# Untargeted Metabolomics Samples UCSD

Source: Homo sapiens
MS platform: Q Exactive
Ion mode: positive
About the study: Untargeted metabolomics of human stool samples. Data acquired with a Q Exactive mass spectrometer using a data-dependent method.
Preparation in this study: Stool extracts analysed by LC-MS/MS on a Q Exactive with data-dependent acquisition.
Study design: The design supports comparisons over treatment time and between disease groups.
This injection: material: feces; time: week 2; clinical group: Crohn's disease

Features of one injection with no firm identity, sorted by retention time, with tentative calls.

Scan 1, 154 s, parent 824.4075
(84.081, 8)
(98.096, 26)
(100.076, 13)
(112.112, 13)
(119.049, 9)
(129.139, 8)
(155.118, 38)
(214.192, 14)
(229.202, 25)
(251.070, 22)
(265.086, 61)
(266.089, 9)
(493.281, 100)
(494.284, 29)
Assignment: Low-mass fragments fit 155.118 C8H15N2O+, 129.139 C7H17N2+, 112.112 C7H14N+, 100.076 C5H10NO+, 98.096 C6H12N+, 84.081 C5H10N+.

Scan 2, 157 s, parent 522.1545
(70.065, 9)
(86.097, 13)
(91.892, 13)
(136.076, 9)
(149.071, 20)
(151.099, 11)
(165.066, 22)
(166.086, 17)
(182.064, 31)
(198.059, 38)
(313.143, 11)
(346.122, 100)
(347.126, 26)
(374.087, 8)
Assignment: Mass differences fit C6H8O6 to 346.122. Low-mass fragments fit 166.086 C9H12NO2+, 136.076 C8H10NO+, 86.097 C5H12N+, 70.065 C4H8N+.

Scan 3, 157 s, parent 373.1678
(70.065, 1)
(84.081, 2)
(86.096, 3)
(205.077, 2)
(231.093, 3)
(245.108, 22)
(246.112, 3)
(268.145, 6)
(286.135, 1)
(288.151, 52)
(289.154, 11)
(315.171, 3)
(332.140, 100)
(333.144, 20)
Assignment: Best ion formula, uncertain: C19H22FN4O3+. Estimated probability 0.73.
Peak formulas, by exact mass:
  332.140 = C17H19FN3O3+
  268.145 = C16H18N3O+

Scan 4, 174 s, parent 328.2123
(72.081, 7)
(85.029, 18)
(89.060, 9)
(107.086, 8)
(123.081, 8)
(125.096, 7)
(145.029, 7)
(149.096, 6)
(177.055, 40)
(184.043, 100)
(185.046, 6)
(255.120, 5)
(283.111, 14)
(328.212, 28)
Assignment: The ion is C17H30NO5+. This scan alone may not settle the call. Much of the strong signal is not assigned to this ion.

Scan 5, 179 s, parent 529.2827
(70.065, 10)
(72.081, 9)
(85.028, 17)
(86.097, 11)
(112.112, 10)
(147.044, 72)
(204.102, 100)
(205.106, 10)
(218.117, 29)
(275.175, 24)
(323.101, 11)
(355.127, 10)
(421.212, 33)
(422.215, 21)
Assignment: Low-mass fragments fit 112.112 C7H14N+, 86.097 C5H12N+, 85.028 C4H5O2+, 72.081 C4H10N+, 70.065 C4H8N+.

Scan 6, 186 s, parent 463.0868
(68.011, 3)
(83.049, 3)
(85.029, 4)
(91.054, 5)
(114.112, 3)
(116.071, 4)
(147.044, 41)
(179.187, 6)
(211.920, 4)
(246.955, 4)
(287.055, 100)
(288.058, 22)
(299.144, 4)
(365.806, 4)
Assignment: C21H19O12+; most likely C21H18O12 as [M+H]+. No structure assigned. Estimated probability 0.87.
Peak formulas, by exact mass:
  287.055 = C15H11O6+
  147.044 = C9H7O2+
  91.054 = C7H7+
  85.029 = C4H5O2+
Ranked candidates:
  Scutellarein-7-glucuronide, O=C(O)C1OC(Oc2cc3oc(-c4ccc(O)cc4)cc(=O)c3c(O)c2O)C(O)C(O)C1O as [M+H]+, p=0.30
  O=C(O)C1OC(Oc2cc3c(O)cc(O)cc3[o+]c2-c2ccc(O)c(O)c2)C(O)C(O)C1O as [M]+, p=0.09
  O=C(O)C1OC(Oc2cc(O)c3cc(O)c(-c4ccc(O)c(O)c4)[o+]c3c2)C(O)C(O)C1O as [M]+, p=0.07
  not listed, p=0.54

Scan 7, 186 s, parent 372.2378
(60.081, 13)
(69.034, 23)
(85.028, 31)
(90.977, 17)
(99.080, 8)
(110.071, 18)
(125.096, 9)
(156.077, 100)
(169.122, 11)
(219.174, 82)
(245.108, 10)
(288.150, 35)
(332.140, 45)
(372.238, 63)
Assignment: The ion is C19H34NO6+. This scan alone may not settle the call.

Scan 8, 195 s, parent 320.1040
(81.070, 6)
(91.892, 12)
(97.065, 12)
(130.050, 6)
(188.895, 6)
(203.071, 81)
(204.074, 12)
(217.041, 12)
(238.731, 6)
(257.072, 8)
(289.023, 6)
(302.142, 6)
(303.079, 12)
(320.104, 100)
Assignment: Tentative formulas, best first: C13H19N3NaO3S+, score 0.22. Mass differences fit NH3 to 303.079. Low-mass fragments fit 130.050 C5H8NO3+, 97.065 C6H9O+, 81.070 C6H9+.

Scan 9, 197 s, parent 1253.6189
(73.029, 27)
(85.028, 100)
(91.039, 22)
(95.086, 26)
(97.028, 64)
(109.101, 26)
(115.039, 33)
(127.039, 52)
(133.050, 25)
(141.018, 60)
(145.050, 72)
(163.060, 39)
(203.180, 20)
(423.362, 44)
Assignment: Low-mass fragments fit 163.060 C6H11O5+, 145.050 C6H9O4+, 141.018 C6H5O4+, 133.050 C5H9O4+, 127.039 C6H7O3+, 115.039 C5H7O3+, 109.101 C8H13+, 97.028 C5H5O2+, 95.086 C7H11+, 91.039 C3H7O3+, 85.028 C4H5O2+, 73.029 C3H5O2+. Commonly read as 163.060 (hexose oxonium), though other structures fit.

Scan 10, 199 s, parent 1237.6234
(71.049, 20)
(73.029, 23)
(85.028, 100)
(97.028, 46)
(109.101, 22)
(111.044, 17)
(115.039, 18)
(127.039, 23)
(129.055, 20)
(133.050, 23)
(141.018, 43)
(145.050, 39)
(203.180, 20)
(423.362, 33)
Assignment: [M+H]+ of C59H96O27; a weak lead is CC1OC(OC2C(OC3C(OC4CCC5(C)C(CCC6(C)C5CC=C5C7CC(C)(C)CC(OC8OCC(O)C(O)C8OC8OC(CO)C(O)C(O)C8O)C7(C)CCC56C)C4(C)CO)OC(C(=O)O)C(O)C3O)OC(CO)C(O)C2O)C(O)C(O)C1O or something close to it. Estimated probability 0.51.
Peak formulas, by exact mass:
  423.362 = C30H47O+
  203.180 = C15H23+
  145.050 = C6H9O4+
  141.018 = C6H5O4+
  133.050 = C5H9O4+
  129.055 = C6H9O3+
  127.039 = C6H7O3+
  115.039 = C5H7O3+
  111.044 = C6H7O2+
  109.101 = C8H13+
  97.028 = C5H5O2+
  85.028 = C4H5O2+
  73.029 = C3H5O2+
  71.049 = C4H7O+

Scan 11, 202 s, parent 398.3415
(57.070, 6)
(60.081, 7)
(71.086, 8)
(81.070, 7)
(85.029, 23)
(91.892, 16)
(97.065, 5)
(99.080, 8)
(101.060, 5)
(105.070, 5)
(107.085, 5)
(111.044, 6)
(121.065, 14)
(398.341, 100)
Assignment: Best ion formula, uncertain: C27H44NO+. Another ion of the same compound would help confirm this. Estimated probability 0.74.
Peak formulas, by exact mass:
  398.341 = precursor
  121.065 = C8H9O+
  107.085 = C8H11+
  105.070 = C8H9+
  99.080 = C6H11O+
  97.065 = C6H9O+
  81.070 = C6H9+
  71.086 = C5H11+
  60.081 = C3H10N+
  57.070 = C4H9+

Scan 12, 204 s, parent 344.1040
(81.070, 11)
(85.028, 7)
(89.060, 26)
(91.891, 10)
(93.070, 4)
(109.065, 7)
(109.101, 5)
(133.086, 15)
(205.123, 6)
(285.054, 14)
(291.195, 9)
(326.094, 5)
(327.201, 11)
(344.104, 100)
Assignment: Mass differences fit H2O to 326.094. Low-mass fragments fit 133.086 C6H13O3+, 109.101 C8H13+, 109.065 C7H9O+, 93.070 C7H9+, 89.060 C4H9O2+, 85.028 C4H5O2+, 81.070 C6H9+. Commonly read as 133.086 (polyethylene glycol unit), 89.060 (polyethylene glycol unit), though other structures fit.

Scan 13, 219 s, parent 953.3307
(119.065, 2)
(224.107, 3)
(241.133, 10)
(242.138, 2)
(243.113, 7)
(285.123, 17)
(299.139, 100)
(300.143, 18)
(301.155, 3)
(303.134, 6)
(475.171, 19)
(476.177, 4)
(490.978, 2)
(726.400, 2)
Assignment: Best ion formula, uncertain: C45H53N4O19+. Estimated probability 0.75.
Peak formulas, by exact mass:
  475.171 = C23H27N2O9+
  303.134 = C16H19N2O4+
  299.139 = C17H19N2O3+
  285.123 = C16H17N2O3+
  243.113 = C14H15N2O2+
  241.133 = C15H17N2O+

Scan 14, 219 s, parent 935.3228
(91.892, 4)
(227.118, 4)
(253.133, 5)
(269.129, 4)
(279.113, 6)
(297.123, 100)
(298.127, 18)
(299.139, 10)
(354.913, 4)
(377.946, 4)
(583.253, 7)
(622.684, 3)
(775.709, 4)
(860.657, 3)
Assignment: C45H51N4O18+; most likely C45H50N4O18 as [M+H]+. No structure assigned. Class: Tetrapyrroles and derivatives. Estimated probability 0.82.
Peak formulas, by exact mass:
  583.253 = C32H39O10+
  299.139 = C17H19N2O3+
  297.123 = C17H17N2O3+
  279.113 = C17H15N2O2+
  269.129 = C16H17N2O2+
  253.133 = C16H17N2O+
  227.118 = C14H15N2O+

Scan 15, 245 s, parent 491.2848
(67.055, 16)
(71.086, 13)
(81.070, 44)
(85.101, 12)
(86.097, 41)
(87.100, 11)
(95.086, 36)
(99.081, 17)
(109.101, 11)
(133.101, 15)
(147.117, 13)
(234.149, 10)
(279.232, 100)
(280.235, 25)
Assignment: Low-mass fragments fit 147.117 C11H15+, 133.101 C10H13+, 109.101 C8H13+, 99.081 C6H11O+, 95.086 C7H11+, 86.097 C5H12N+, 85.101 C6H13+, 81.070 C6H9+, 71.086 C5H11+, 67.055 C5H7+. Commonly read as 86.097 (leucine or isoleucine immonium), though other structures fit.

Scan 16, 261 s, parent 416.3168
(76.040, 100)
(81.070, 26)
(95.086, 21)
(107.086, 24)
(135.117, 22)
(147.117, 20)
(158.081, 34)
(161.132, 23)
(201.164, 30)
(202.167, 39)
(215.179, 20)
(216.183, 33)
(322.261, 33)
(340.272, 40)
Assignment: [M+H-H2O]+ of C26H43NO4; a weak lead is Glycolithocholic acid, CC(CCC(=O)NCC(=O)O)C1CCC2C3CCC4CC(O)CCC4(C)C3CCC12C or something close to it. Estimated probability 0.56.
Peak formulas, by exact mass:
  215.179 = C16H23+
  201.164 = C15H21+
  161.132 = C12H17+
  158.081 = C7H12NO3+
  147.117 = C11H15+
  135.117 = C10H15+
  107.086 = C8H11+
  95.086 = C7H11+
  81.070 = C6H9+
  76.040 = C2H6NO2+
Ranked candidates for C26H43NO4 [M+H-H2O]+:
  Glycolithocholic acid, CC(CCC(=O)NCC(=O)O)C1CCC2C3CCC4CC(O)CCC4(C)C3CCC12C, p=0.10
  not listed, p=0.90

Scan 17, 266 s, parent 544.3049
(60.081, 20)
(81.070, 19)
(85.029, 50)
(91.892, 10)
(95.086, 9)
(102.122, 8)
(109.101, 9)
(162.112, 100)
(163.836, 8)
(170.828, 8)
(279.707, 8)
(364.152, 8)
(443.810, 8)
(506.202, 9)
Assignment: Tentative formulas, best first: C34H42NO5+, score 0.36. Low-mass fragments fit 162.112 C7H16NO3+, 109.101 C8H13+, 95.086 C7H11+, 85.029 C4H5O2+, 81.070 C6H9+, 60.081 C3H10N+. Commonly read as 85.029 (the acylcarnitine marker), though other structures fit.

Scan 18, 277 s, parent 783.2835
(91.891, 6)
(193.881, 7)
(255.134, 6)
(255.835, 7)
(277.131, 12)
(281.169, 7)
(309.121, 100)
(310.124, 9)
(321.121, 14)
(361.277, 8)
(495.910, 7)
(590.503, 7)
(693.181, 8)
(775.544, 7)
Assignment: Best ion formula, uncertain: C39H44N4NaO12+. Estimated probability 0.55.
Peak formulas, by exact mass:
  321.121 = C17H18N2NaO3+
  309.121 = C16H18N2NaO3+
  277.131 = C16H18N2NaO+
  255.134 = C12H19N2O4+
Ranked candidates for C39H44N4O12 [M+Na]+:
  Bilirubin glucuronide, C=CC1=C(C)C(=Cc2[nH]c(Cc3[nH]c(C=C4NC(=O)C(C)=C4C=C)c(C)c3CCC(=O)O)c(CCC(=O)OC3OC(C(=O)O)C(O)C(O)C3O)c2C)NC1=O, p=0.24
  mono(glucosyluronic acid)bilirubin, C=CC1=C(C)C(=Cc2[nH]c(Cc3[nH]c(C=C4NC(=O)C(C)=C4C=C)c(C)c3CCC(=O)OC3OC(C(=O)O)C(O)C(O)C3O)c(CCC(=O)O)c2C)NC1=O, p=0.20
  not listed, p=0.56

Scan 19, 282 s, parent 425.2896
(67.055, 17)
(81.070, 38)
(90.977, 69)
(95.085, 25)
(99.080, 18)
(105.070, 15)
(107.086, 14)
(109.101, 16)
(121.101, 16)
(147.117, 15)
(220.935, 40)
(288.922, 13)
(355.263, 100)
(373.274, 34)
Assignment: C24H41O6+; most likely C24H40O6 as [M+H]+. No structure assigned. Estimated probability 0.75.
Peak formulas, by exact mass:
  147.117 = C11H15+
  121.101 = C9H13+
  109.101 = C8H13+
  107.086 = C8H11+
  105.070 = C8H9+
  99.080 = C6H11O+
  95.085 = C7H11+
  81.070 = C6H9+
  67.055 = C5H7+

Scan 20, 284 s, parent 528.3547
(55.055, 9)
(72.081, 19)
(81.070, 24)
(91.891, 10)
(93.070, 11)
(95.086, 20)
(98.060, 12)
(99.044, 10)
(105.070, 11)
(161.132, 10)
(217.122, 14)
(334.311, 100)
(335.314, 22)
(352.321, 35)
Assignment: Tentative formulas, best first: C28H50NO8+, score 0.24. Low-mass fragments fit 161.132 C12H17+, 105.070 C8H9+, 99.044 C5H7O2+, 98.060 C5H8NO+, 95.086 C7H11+, 93.070 C7H9+, 81.070 C6H9+, 72.081 C4H10N+, 55.055 C4H7+.

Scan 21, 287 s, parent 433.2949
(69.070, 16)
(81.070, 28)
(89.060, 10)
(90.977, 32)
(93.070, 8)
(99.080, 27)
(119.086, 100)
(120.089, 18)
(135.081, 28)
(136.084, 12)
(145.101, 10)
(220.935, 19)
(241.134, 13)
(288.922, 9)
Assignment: Best ion formula, uncertain: C26H41O5+. Estimated probability 0.80.
Peak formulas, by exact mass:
  145.101 = C11H13+
  135.081 = C9H11O+
  119.086 = C9H11+
  99.080 = C6H11O+
  93.070 = C7H9+
  81.070 = C6H9+
  69.070 = C5H9+

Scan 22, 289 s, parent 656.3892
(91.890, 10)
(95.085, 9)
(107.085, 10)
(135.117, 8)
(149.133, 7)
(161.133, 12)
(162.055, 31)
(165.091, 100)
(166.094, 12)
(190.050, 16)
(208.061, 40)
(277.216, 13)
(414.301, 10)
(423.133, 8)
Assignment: Low-mass fragments fit 165.091 C10H13O2+, 161.133 C12H17+, 149.133 C11H17+, 135.117 C10H15+, 107.085 C8H11+, 95.085 C7H11+.

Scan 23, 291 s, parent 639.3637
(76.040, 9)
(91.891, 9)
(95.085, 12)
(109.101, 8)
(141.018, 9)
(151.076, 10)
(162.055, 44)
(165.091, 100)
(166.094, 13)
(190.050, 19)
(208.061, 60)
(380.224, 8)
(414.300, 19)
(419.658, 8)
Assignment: Low-mass fragments fit 151.076 C9H11O2+, 141.018 C6H5O4+, 109.101 C8H13+, 95.085 C7H11+, 76.040 C2H6NO2+.

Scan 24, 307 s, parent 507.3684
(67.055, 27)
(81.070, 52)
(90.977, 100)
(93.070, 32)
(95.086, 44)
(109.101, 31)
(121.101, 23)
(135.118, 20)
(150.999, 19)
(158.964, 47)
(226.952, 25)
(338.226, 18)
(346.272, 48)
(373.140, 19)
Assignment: Best ion formula, uncertain: C30H51O6+. Much of the strong signal is not assigned to this ion.

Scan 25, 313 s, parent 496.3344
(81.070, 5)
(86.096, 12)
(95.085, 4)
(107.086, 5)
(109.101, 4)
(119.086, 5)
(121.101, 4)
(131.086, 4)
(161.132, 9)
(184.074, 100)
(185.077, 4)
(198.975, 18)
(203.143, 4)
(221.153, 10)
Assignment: Low-mass fragments fit 161.132 C12H17+, 119.086 C9H11+, 86.096 C5H12N+.

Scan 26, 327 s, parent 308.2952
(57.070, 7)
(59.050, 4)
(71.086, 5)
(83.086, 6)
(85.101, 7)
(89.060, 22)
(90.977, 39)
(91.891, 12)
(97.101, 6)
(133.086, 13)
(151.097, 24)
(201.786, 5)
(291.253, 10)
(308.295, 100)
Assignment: Low-mass fragments fit 97.101 C7H13+, 89.060 C4H9O2+, 85.101 C6H13+, 83.086 C6H11+, 71.086 C5H11+, 59.050 C3H7O+, 57.070 C4H9+. Commonly read as 89.060 (polyethylene glycol unit), though other structures fit.

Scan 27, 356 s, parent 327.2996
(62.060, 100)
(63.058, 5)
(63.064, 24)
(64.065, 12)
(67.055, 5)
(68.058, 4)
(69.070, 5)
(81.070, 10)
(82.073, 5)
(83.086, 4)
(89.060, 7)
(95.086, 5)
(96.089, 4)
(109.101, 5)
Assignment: Tentative formulas, best first: C19H39N2O2+, score 0.11. Low-mass fragments fit 109.101 C8H13+, 95.086 C7H11+, 89.060 C4H9O2+, 81.070 C6H9+, 69.070 C5H9+, 67.055 C5H7+, 62.060 C2H8NO+.

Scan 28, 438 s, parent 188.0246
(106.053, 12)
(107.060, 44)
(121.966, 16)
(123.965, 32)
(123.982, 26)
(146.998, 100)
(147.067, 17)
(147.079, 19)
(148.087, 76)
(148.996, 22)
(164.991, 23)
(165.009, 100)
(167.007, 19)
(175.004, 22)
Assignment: Probably not a sample metabolite as such: iron adduct ion, FeC5H12N2O2+. Estimated probability 0.65.

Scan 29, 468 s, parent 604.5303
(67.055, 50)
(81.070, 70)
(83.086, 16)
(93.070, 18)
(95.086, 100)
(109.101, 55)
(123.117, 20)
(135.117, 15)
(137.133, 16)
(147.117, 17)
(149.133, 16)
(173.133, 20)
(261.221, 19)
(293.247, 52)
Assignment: C38H70NO4+; most likely C38H66O4 as [M+NH4]+. No structure assigned. Estimated probability 0.92.
Peak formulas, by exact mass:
  293.247 = C19H33O2+
  261.221 = C18H29O+
  173.133 = C13H17+
  149.133 = C11H17+
  147.117 = C11H15+
  137.133 = C10H17+
  135.117 = C10H15+
  123.117 = C9H15+
  109.101 = C8H13+
  95.086 = C7H11+
  93.070 = C7H9+
  83.086 = C6H11+
  81.070 = C6H9+
  67.055 = C5H7+
